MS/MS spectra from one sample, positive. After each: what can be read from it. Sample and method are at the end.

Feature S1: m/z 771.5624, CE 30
[86.0962,4](C5H12N+) [115.0604,3] [184.0731,100](C5H15NO4P+) [185.0767,35] [186.0776,21] [187.0807,3] [750.0043,3]
Call: Likely the lipid PC 34:4 (C42H76NO8P, [M+NH4]+). (p = 0.77). It comes off at 540 s.

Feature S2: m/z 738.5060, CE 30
[127.3426,25] [176.3469,27] [597.4875,100](C39H65O4+)
Call: Ion formula probably C41H73NO8P+. Likely class: Glycerophospholipids. A better scan would help confirm this. (p = 0.90). It comes off at 566 s.

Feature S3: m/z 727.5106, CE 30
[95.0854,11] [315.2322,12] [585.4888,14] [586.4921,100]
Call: The ion is C40H73NO8P+. What was isolated is the M+1 isotope of that ion. It comes off at 567 s.

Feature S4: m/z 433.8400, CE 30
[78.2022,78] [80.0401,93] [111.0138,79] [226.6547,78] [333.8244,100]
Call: Ion formula probably C10H6BrKNO7S2+. Some main peaks are unassigned, so the spectrum may be mixed. It comes off at 573 s.

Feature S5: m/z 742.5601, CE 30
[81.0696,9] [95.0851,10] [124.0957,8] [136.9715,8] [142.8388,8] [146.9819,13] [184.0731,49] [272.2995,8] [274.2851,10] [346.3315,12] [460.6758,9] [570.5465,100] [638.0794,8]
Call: By mass alone: 95.0851 C7H11+, 81.0696 C6H9+. It comes off at 585 s.

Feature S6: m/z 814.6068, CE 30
[86.4726,19] [101.4227,18] [171.5360,17] [177.0833,17] [184.0733,100](C5H15NO4P+) [442.4216,26]
Call: Ion formula probably C44H85N3O8P+. Another ion of the same compound would help confirm this. (p = 0.64). It comes off at 587 s.

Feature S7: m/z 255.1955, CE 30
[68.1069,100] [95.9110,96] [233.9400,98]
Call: Ion formula probably C15H27O3+. A better scan would help confirm this. Some main peaks are unassigned, so the spectrum may be mixed. The spectrum may be mixed. It comes off at 606 s.

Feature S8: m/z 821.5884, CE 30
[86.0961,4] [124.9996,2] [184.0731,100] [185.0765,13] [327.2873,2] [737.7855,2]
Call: Ion formula probably C47H83NO8P+. It comes off at 613 s.

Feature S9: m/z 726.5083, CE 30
[100.5029,23] [279.1546,22] [367.9484,27] [585.4875,100](C38H65O4+)
Call: The ion is C40H73NO8P+. Likely class: Glycerophospholipids. A better scan would help confirm this. (p = 0.95). It comes off at 615 s.

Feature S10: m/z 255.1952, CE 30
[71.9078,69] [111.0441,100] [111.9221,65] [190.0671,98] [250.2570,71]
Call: Ion formula probably C15H27O3+. Some main peaks are unassigned, so the spectrum may be mixed. The spectrum may be mixed. It comes off at 615 s.

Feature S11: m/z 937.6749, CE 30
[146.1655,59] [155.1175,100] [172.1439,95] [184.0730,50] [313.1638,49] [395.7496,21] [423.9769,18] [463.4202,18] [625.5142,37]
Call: By mass alone: 172.1439 C8H18N3O+, 155.1175 C8H15N2O+. It comes off at 632 s.

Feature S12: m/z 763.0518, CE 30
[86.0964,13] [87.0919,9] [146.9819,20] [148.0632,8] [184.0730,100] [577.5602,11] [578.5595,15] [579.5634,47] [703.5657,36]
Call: By mass alone: 87.0919 C4H11N2+, 86.0964 C5H12N+. The spectrum may be mixed. It comes off at 639 s.

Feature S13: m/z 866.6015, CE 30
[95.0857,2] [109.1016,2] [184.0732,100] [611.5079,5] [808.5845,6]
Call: Ion formula probably C47H90KNO8P+. The spectrum may be mixed. It comes off at 655 s.

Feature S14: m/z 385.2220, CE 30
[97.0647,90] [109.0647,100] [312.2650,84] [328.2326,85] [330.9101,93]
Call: Ion formula probably C20H33O7+. Another ion of the same compound would help confirm this. The spectrum may be mixed. It comes off at 659 s.

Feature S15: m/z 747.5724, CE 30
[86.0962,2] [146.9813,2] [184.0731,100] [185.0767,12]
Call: Likely the lipid PC 33:1 (C41H80NO8P, [M+H]+). What was isolated is the M+1 isotope of that ion. (p = 0.89). It comes off at 675 s.

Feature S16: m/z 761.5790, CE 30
[86.0963,5](C5H12N+) [184.0731,100](C5H15NO4P+) [185.0765,34] [186.0778,23] [187.0809,3]
Call: Ion formula probably C41H82N2O8P+. Another ion of the same compound would help confirm this. (p = 0.86). It comes off at 689 s.

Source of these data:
Species: Caenorhabditis elegans
MS platform: Thermo Orbitrap ID-X Tribrid
Sample: material: whole worms (day 1 adults); time: day 1 adult; medium: NGM plates with OP50, 51 mM NaCl; method: positive mode lipidomics, C18; genotype: osm-8(dr170) ptr-23(dr180) double mutant; sample source: C.Elegans tissue
Dataset: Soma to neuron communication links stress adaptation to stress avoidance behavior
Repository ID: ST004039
